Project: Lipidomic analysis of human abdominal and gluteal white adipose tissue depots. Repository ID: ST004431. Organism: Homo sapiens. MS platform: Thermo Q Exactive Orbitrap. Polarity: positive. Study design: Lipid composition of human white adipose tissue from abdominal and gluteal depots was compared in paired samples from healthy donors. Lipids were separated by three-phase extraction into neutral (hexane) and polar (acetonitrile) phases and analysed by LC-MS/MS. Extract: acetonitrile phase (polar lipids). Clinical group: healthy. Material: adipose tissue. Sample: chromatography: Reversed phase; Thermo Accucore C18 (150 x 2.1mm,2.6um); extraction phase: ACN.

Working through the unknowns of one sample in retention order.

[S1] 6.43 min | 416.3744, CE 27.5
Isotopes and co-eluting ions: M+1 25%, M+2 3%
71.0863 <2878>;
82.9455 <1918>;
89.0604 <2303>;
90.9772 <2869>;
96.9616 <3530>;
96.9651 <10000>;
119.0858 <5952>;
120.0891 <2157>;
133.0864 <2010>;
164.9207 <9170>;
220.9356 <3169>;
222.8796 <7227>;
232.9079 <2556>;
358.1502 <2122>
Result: Best ion formula, uncertain: C24H50NO4+. Much of the strong signal is not assigned to this ion.

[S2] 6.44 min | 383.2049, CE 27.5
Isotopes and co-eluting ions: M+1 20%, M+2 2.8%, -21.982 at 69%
81.0705 <52>;
95.0861 <63>;
96.9636 <61>;
164.9207 <107>;
181.0836 <58>;
207.0632 <92> = C9H12NaO4+ loss of C9H20O3;
225.0739 <66>;
253.0688 <94> = C10H14NaO6+ loss of C8H18O;
267.1208 <776> = C12H20NaO5+ loss of C6H12O2;
271.0797 <78> = C10H16NaO7+ loss of C8H16;
281.1364 <490> = C13H22NaO5+ loss of C5H10O2;
327.1419 <1853> = C14H24NaO7+ loss of C4H8;
383.2048 <10000> = precursor
Result: [M+Na]+ of C18H32O7, probably Tributyl citrate, CCCCOC(=O)CC(O)(CC(=O)OCCCC)C(=O)OCCCC. Likely class: Carboxylic acids and derivatives. Estimated probability 0.89.
Ranked candidates for C18H32O7 [M+Na]+: Tributyl citrate, CCCCOC(=O)CC(O)(CC(=O)OCCCC)C(=O)OCCCC: 89% | tris(2-methylpropyl) 2-hydroxypropane-1,2,3-tricarboxylate, CC(C)COC(=O)CC(O)(CC(=O)OCC(C)C)C(=O)OCC(C)C: 6% | not listed: 5%

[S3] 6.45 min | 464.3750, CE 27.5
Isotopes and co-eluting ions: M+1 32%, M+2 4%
57.0708 <5166> = C4H9+;
71.0863 <9795> = C5H11+;
85.1019 <5669> = C6H13+;
89.0604 <6187>;
95.0863 <1914> = C7H11+;
96.9633 <2125>;
109.1017 <1937> = C8H13+;
133.0862 <4902>;
135.1172 <10000> = C10H15+;
149.0237 <5884> = C8H5O3+;
151.0968 <2026> = C6H15O4+;
191.1796 <2139> = C14H23+;
195.1232 <2234>;
239.1494 <4458>
Result: Best ion formula, uncertain: C28H50NO4+. Estimated probability 0.66.

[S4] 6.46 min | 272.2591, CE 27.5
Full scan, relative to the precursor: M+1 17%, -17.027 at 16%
57.0707 <352> = C4H9+;
58.0660 <759> = C3H8N+;
69.0706 <93> = C5H9+;
71.0864 <319> = C5H11+;
81.0705 <94> = C6H9+ loss of C10H25NO2;
85.1019 <127> = C6H13+ loss of C10H21NO2;
90.0556 <179> = C3H8NO2+ loss of C13H26;
90.9773 <468>;
96.9618 <113>;
96.9651 <189>;
104.0711 <1669> = C4H10NO2+ loss of C12H24;
212.1645 <104>;
254.2482 <336> = C16H32NO+ loss of H2O;
272.2589 <10000> = precursor
Result: Likely 2-(Dodecyldimethylammonio)acetate, CCCCCCCCCCCC[N+](C)(C)CC(=O)[O-] or a close isomer (C16H33NO2, [M+H]+). Estimated probability 0.72.
Ranked candidates for C16H33NO2 [M+H]+: 2-(Dodecyldimethylammonio)acetate, CCCCCCCCCCCC[N+](C)(C)CC(=O)[O-]: 72% | not listed: 28%

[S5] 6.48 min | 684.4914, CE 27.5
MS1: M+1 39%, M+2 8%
57.0708 <2534> = C4H9+;
69.0707 <1372> = C5H9+;
71.0863 <2294> = C5H11+;
83.0862 <2181> = C6H11+;
85.1018 <1844> = C6H13+;
89.0604 <9648> = C4H9O2+;
107.0861 <1809> = C8H11+;
121.1016 <1781> = C9H13+;
133.0863 <8896> = C6H13O3+;
135.1172 <10000> = C10H15+;
149.1176 <1812> = C7H17O3+;
149.1328 <1340> = C11H17+;
177.1127 <2472> = C8H17O4+;
191.1800 <1786> = C14H23+
Result: Best ion formula, uncertain: C34H70NO12+. Estimated probability 0.70.
Ranked candidates for C34H66O12 [M+NH4]+: CC(C)CC(C)(C#CC(C)(CC(C)C)OCCOCCOCCOCCOCCO)OCCOCCOCCOCCOCCO: 35% | not listed: 65%

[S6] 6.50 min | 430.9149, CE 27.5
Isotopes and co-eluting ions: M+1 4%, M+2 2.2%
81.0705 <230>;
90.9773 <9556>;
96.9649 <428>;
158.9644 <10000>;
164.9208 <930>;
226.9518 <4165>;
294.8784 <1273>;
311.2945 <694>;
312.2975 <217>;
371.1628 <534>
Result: Likely salt cluster ion: C6H6O12Na7+. Estimated probability 0.84.

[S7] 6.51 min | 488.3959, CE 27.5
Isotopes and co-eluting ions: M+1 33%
57.0708 <7427> = C4H9+;
67.0550 <689> = C5H7+;
80.9487 <1377>;
90.9773 <1675>;
95.0862 <1113> = C7H11+;
96.9649 <947>;
109.1017 <1268> = C8H13+;
127.1121 <4429> = C8H15O+;
145.1226 <1552> = C8H17O2+;
158.9645 <1609>;
216.9230 <1931>;
226.9514 <1194>;
313.2740 <682> = C19H37O3+ loss of C8H17NO3;
327.2534 <10000> = C19H35O4+ loss of C8H19NO2
Result: Likely formula C27H50O6 ([M+NH4]+, ion C27H54NO6+). Likely class: Glycerolipids. Estimated probability 0.74.

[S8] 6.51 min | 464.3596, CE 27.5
57.0708 <5254> = C4H9+;
65.9862 <2434>;
71.0863 <7627> = C5H11+;
83.0862 <2085> = C6H11+;
85.1019 <4482> = C6H13+;
89.0604 <7222>;
121.1015 <2537> = C9H13+;
133.0863 <5645>;
135.1172 <10000> = C10H15+;
149.0236 <5469> = C8H5O3+;
151.0967 <1899> = C6H15O4+;
191.1799 <2305> = C14H23+;
195.1232 <2720> = C8H19O5+;
239.1495 <3225> = C10H23O6+
Result: Best ion formula, uncertain: C24H50NO7+. The call may need more than this one scan. Estimated probability 0.81. The spectrum may be mixed.
Ranked candidates for C24H46O7 [M+NH4]+: Tetraethylene glycol di(2-ethylhexanoate), CCCCC(CC)C(=O)OCCOCCOCCOCCOC(=O)C(CC)CCCC: 48% | 2-[2-[2-(2-octanoyloxyethoxy)ethoxy]ethoxy]ethyl octanoate, CCCCCCCC(=O)OCCOCCOCCOCCOC(=O)CCCCCCC: 3% | not listed: 49%
